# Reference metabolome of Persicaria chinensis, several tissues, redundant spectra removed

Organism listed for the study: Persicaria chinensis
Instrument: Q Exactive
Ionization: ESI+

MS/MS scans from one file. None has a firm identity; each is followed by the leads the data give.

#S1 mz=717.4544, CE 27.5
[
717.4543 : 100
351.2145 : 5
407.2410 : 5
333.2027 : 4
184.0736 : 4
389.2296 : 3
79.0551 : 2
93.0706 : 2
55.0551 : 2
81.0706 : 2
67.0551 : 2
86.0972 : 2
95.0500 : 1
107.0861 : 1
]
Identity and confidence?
By mass alone: 107.0861 C8H11+.

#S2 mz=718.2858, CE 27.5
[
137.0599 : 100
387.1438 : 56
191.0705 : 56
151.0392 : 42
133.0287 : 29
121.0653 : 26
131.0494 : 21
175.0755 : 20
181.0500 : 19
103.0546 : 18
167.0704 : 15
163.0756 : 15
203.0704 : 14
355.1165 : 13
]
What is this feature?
C39H44NO12+; most likely C39H40O12 as [M+NH4]+. No structure assigned. Estimated probability 0.78.
Annotated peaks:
- 103.0546: C8H7+
- 121.0653: C8H9O+
- 131.0494: C9H7O+
- 133.0287: C8H5O2+
- 137.0599: C8H9O2+
- 151.0392: C8H7O3+
- 163.0756: C10H11O2+
- 167.0704: C9H11O3+
- 175.0755: C11H11O2+
- 181.0500: C9H9O4+
- 191.0705: C11H11O3+
- 203.0704: C12H11O3+
- 387.1438: C21H23O7+

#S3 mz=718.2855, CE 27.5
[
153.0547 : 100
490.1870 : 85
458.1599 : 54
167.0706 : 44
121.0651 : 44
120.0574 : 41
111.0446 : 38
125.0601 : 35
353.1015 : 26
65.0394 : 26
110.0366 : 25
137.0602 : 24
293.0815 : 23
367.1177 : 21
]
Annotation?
By mass alone: 167.0706 C9H11O3+, 153.0547 C8H9O3+, 137.0602 C8H9O2+, 125.0601 C7H9O2+, 121.0651 C8H9O+, 111.0446 C6H7O2+. Formula candidates: C39H44NO12+, score 0.36.

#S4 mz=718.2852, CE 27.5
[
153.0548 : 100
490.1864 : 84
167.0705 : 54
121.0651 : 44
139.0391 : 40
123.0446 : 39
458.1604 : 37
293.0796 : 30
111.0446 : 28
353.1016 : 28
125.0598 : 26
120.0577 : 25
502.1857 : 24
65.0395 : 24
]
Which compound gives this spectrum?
By mass alone: 167.0705 C9H11O3+, 153.0548 C8H9O3+, 139.0391 C7H7O3+, 125.0598 C7H9O2+, 123.0446 C7H7O2+, 121.0651 C8H9O+, 111.0446 C6H7O2+.

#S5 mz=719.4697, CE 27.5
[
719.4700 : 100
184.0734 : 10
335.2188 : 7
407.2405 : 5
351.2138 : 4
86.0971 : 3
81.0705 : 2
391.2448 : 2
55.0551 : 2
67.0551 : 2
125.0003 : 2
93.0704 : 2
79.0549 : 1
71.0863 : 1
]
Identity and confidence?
By mass alone: 93.0704 C7H9+.

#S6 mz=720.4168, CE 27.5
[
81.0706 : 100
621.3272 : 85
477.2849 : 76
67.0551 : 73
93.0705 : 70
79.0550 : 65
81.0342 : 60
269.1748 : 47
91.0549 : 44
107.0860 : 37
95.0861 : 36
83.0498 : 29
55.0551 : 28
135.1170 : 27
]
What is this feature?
C35H62NO14+; most likely C35H58O14 as [M+NH4]+. No structure assigned. Estimated probability 0.77.
Annotated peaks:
- 55.0551: C4H7+
- 67.0551: C5H7+
- 79.0550: C6H7+
- 81.0342: C5H5O+
- 81.0706: C6H9+
- 83.0498: C5H7O+
- 91.0549: C7H7+
- 93.0705: C7H9+
- 95.0861: C7H11+
- 107.0860: C8H11+
- 135.1170: C10H15+
- 269.1748: C15H25O4+
- 621.3272: C33H49O11+

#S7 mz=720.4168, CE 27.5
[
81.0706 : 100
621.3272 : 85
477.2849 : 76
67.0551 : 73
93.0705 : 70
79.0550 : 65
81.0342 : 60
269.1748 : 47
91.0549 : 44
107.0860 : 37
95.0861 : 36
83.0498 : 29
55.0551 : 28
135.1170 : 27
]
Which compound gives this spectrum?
C35H62NO14+; most likely C35H58O14 as [M+NH4]+. No structure assigned. Estimated probability 0.77.
Annotated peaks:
- 55.0551: C4H7+
- 67.0551: C5H7+
- 79.0550: C6H7+
- 81.0342: C5H5O+
- 81.0706: C6H9+
- 83.0498: C5H7O+
- 91.0549: C7H7+
- 93.0705: C7H9+
- 95.0861: C7H11+
- 107.0860: C8H11+
- 135.1170: C10H15+
- 269.1748: C15H25O4+
- 621.3272: C33H49O11+

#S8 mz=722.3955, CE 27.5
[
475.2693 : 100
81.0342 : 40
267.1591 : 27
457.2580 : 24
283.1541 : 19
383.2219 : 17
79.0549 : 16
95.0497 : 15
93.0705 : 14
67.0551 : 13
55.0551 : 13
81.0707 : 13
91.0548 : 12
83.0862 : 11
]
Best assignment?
Ion formula probably C34H60NO15+. Estimated probability 0.63.
Annotated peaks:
- 55.0551: C4H7+
- 67.0551: C5H7+
- 79.0549: C6H7+
- 81.0342: C5H5O+
- 81.0707: C6H9+
- 83.0862: C6H11+
- 91.0548: C7H7+
- 93.0705: C7H9+
- 95.0497: C6H7O+
- 267.1591: C15H23O4+
- 283.1541: C15H23O5+
- 383.2219: C24H31O4+

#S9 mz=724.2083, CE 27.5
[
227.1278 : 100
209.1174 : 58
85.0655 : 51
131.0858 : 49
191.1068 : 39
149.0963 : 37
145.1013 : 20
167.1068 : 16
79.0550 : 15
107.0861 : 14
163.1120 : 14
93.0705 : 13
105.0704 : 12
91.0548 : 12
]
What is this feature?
By mass alone: 163.1120 C11H15O+, 149.0963 C10H13O+, 145.1013 C11H13+, 131.0858 C10H11+, 107.0861 C8H11+, 105.0704 C8H9+, 93.0705 C7H9+, 91.0548 C7H7+.

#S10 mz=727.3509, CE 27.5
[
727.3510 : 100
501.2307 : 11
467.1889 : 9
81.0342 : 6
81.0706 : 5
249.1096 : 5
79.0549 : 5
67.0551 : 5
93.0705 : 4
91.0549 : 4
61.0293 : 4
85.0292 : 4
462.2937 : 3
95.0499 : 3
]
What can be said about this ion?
By mass alone: 93.0705 C7H9+.

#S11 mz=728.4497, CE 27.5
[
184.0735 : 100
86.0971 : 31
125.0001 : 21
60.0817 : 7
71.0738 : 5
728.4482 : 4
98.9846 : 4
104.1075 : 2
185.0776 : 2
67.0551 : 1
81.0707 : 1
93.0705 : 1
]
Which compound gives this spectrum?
Tentatively the lipid PS 32:4 (C38H66NO10P, [M+H]+). Estimated probability 0.67.
Annotated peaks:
- 60.0817: C3H10N+
- 86.0971: C5H12N+
- 125.0001: C2H6O4P+
- 184.0735: C5H15NO4P+
- 728.4482: C38H67NO10P+ (precursor)

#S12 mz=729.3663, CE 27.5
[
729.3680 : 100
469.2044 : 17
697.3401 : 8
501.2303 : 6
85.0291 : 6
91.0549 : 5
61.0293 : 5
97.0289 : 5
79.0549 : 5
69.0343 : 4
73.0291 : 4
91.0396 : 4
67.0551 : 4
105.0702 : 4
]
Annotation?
Ion formula probably C34H58NaO15+. Estimated probability 0.77.
Annotated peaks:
- 61.0293: C2H5O2+
- 67.0551: C5H7+
- 69.0343: C4H5O+
- 73.0291: C3H5O2+
- 79.0549: C6H7+
- 85.0291: C4H5O2+
- 91.0396: C3H7O3+
- 91.0549: C7H7+
- 97.0289: C5H5O2+
- 105.0702: C8H9+
- 469.2044: C21H34NaO10+
- 501.2303: C22H38NaO11+
- 697.3401: C33H54NaO14+
- 729.3680: C34H58NaO15+ (precursor)

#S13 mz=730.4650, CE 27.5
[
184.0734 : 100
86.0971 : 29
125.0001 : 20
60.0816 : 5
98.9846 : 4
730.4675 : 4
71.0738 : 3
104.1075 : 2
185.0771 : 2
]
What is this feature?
Likely the lipid PC 30:4;O2 (C38H69NO10P, [M]+). Estimated probability 0.86.
Annotated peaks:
- 60.0816: C3H10N+
- 86.0971: C5H12N+
- 125.0001: C2H6O4P+
- 184.0734: C5H15NO4P+
- 730.4675: C38H69NO10P+ (precursor)

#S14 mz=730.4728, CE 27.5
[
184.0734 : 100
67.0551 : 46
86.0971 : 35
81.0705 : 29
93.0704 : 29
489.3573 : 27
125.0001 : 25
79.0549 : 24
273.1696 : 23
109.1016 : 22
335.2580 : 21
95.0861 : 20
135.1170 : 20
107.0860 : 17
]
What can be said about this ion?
By mass alone: 135.1170 C10H15+, 109.1016 C8H13+, 107.0860 C8H11+, 95.0861 C7H11+, 93.0704 C7H9+.

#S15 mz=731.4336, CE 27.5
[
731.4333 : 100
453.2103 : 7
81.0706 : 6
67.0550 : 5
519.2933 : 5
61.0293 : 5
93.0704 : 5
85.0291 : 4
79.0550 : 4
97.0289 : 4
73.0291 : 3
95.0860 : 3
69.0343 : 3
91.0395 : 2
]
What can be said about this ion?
C39H64NaO11+; most likely C39H64O11 as [M+Na]+. No structure assigned. Estimated probability 0.81.
Annotated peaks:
- 61.0293: C2H5O2+
- 67.0550: C5H7+
- 69.0343: C4H5O+
- 73.0291: C3H5O2+
- 79.0550: C6H7+
- 81.0706: C6H9+
- 85.0291: C4H5O2+
- 91.0395: C3H7O3+
- 93.0704: C7H9+
- 95.0860: C7H11+
- 97.0289: C5H5O2+
- 453.2103: C21H34NaO9+
- 519.2933: C27H44NaO8+
- 731.4333: C39H64NaO11+ (precursor)

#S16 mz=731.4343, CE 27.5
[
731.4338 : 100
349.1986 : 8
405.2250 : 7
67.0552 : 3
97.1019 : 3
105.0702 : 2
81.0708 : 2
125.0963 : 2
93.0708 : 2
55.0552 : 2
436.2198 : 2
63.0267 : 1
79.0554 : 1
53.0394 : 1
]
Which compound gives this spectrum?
By mass alone: 125.0963 C8H13O+, 105.0702 C8H9+.

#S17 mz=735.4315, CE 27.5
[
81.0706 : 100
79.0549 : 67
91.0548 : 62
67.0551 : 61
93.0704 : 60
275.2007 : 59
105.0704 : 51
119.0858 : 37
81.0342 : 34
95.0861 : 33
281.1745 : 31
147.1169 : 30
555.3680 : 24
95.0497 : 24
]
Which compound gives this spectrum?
Precursor loses C6H12O6 to 555.3680. By mass alone: 147.1169 C11H15+, 119.0858 C9H11+, 105.0704 C8H9+, 95.0861 C7H11+, 95.0497 C6H7O+, 93.0704 C7H9+, 91.0548 C7H7+.

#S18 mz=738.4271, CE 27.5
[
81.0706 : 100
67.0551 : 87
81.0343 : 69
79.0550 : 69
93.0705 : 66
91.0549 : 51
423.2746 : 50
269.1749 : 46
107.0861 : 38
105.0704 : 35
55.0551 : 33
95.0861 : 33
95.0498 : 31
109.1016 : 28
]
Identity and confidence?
C35H64NO15+; most likely C35H60O15 as [M+NH4]+. No structure assigned. Estimated probability 0.72.
Annotated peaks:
- 55.0551: C4H7+
- 67.0551: C5H7+
- 79.0550: C6H7+
- 81.0343: C5H5O+
- 81.0706: C6H9+
- 91.0549: C7H7+
- 93.0705: C7H9+
- 95.0498: C6H7O+
- 95.0861: C7H11+
- 105.0704: C8H9+
- 107.0861: C8H11+
- 109.1016: C8H13+
- 269.1749: C15H25O4+
- 423.2746: C24H39O6+

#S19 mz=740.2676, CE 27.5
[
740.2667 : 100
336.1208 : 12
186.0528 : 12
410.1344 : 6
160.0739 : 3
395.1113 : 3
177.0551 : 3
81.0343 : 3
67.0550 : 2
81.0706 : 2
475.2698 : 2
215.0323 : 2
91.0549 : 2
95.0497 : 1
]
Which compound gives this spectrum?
By mass alone: 95.0497 C6H7O+, 91.0549 C7H7+.

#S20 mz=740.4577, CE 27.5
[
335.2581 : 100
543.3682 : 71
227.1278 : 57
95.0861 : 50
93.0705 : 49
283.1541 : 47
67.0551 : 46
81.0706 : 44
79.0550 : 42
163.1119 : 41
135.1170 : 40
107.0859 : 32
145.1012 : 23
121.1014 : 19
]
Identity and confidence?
Ion formula probably C39H66NO12+. Estimated probability 0.64.
Annotated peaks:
- 67.0551: C5H7+
- 79.0550: C6H7+
- 81.0706: C6H9+
- 93.0705: C7H9+
- 95.0861: C7H11+
- 107.0859: C8H11+
- 121.1014: C9H13+
- 135.1170: C10H15+
- 145.1012: C11H13+
- 163.1119: C11H15O+
- 227.1278: C12H19O4+
- 283.1541: C15H23O5+
- 335.2581: C21H35O3+
- 543.3682: C33H51O6+

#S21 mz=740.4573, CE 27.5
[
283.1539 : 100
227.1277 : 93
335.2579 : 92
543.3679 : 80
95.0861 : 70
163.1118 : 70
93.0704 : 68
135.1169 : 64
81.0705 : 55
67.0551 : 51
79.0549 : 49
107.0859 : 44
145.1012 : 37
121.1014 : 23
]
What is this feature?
Ion formula probably C39H66NO12+. Estimated probability 0.64.
Annotated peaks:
- 67.0551: C5H7+
- 79.0549: C6H7+
- 81.0705: C6H9+
- 93.0704: C7H9+
- 95.0861: C7H11+
- 107.0859: C8H11+
- 121.1014: C9H13+
- 135.1169: C10H15+
- 145.1012: C11H13+
- 163.1118: C11H15O+
- 227.1277: C12H19O4+
- 283.1539: C15H23O5+
- 335.2579: C21H35O3+
- 543.3679: C33H51O6+

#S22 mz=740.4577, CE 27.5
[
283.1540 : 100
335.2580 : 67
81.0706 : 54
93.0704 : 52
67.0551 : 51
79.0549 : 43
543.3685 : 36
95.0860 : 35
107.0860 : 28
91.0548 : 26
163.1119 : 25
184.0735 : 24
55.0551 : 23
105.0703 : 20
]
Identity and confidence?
Ion formula probably C39H66NO12+. Estimated probability 0.64.
Annotated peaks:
- 55.0551: C4H7+
- 67.0551: C5H7+
- 79.0549: C6H7+
- 81.0706: C6H9+
- 91.0548: C7H7+
- 93.0704: C7H9+
- 95.0860: C7H11+
- 105.0703: C8H9+
- 107.0860: C8H11+
- 163.1119: C11H15O+
- 184.0735: C9H12O4+•
- 283.1540: C15H23O5+
- 335.2580: C21H35O3+
- 543.3685: C33H51O6+

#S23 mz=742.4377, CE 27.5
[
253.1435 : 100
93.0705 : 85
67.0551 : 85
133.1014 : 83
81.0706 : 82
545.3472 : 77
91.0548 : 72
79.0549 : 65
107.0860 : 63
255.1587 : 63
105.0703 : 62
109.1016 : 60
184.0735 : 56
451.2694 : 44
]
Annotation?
By mass alone: 133.1014 C10H13+, 109.1016 C8H13+, 107.0860 C8H11+, 105.0703 C8H9+, 93.0705 C7H9+, 91.0548 C7H7+.

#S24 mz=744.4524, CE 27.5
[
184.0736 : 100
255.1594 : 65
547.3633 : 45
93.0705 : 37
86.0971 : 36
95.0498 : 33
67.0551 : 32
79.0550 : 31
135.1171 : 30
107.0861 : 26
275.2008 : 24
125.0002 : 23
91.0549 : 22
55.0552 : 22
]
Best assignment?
By mass alone: 135.1171 C10H15+, 107.0861 C8H11+, 95.0498 C6H7O+, 93.0705 C7H9+, 91.0549 C7H7+.

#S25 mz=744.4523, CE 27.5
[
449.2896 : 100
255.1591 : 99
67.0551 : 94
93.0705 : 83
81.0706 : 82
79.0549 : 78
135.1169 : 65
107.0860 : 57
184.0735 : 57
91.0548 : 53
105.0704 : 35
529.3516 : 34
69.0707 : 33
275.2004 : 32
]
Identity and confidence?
By mass alone: 135.1169 C10H15+, 107.0860 C8H11+, 105.0704 C8H9+, 93.0705 C7H9+, 91.0548 C7H7+.

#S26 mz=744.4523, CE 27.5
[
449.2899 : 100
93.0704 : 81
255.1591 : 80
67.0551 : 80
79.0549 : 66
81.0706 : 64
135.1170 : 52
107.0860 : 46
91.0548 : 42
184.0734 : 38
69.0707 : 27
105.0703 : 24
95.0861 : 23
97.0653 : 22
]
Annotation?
By mass alone: 135.1170 C10H15+, 107.0860 C8H11+, 105.0703 C8H9+, 97.0653 C6H9O+, 95.0861 C7H11+, 93.0704 C7H9+, 91.0548 C7H7+. Formula candidates: C38H66NO13+, score 0.34.

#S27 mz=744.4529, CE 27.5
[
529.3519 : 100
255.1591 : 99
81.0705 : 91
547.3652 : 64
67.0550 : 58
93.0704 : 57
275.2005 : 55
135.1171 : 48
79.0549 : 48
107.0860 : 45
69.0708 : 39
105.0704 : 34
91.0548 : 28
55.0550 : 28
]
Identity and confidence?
Ion formula probably C38H66NO13+. Estimated probability 0.56.
Annotated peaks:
- 55.0550: C4H7+
- 67.0550: C5H7+
- 69.0708: C5H9+
- 79.0549: C6H7+
- 81.0705: C6H9+
- 91.0548: C7H7+
- 93.0704: C7H9+
- 105.0704: C8H9+
- 107.0860: C8H11+
- 135.1171: C10H15+
- 255.1591: C14H23O4+
- 275.2005: C18H27O2+
- 547.3652: C32H51O7+

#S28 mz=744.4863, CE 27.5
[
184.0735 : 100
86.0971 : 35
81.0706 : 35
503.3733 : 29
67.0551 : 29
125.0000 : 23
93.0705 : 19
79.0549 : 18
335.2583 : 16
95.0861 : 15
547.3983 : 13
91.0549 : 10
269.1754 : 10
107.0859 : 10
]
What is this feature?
By mass alone: 107.0859 C8H11+, 95.0861 C7H11+, 93.0705 C7H9+, 91.0549 C7H7+.

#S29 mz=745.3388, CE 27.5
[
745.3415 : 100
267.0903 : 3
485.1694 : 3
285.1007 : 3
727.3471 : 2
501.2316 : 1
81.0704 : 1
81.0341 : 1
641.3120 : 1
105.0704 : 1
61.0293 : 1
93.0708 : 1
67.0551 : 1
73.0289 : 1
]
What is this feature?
By mass alone: 105.0704 C8H9+, 81.0704 C6H9+, 73.0289 C3H5O2+.
